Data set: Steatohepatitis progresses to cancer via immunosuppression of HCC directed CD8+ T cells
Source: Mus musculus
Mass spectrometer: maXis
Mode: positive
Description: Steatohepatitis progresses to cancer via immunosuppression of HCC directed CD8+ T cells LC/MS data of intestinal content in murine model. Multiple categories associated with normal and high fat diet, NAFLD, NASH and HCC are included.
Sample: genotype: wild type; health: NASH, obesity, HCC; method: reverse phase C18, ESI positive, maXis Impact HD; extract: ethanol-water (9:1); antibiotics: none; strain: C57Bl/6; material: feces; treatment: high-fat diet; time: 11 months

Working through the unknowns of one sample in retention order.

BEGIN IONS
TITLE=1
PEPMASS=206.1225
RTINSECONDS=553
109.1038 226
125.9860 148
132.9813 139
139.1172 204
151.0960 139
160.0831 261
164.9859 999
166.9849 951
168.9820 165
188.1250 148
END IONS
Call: Unknown.

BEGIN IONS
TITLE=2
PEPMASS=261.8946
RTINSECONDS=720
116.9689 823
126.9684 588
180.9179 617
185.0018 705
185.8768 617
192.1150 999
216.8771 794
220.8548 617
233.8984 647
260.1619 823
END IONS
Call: Likely inorganic or metal-containing ion.

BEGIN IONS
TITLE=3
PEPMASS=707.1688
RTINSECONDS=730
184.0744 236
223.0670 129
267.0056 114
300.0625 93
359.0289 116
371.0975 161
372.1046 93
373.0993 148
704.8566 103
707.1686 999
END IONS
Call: Unknown.

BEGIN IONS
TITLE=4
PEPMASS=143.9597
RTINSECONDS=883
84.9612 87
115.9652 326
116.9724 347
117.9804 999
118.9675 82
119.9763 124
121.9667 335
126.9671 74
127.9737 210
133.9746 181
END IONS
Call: Likely inorganic or metal-containing ion.

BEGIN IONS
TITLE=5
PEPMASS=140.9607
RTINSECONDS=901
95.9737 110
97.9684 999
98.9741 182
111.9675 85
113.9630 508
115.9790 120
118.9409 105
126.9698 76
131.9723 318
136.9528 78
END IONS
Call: Likely inorganic or metal-containing ion.
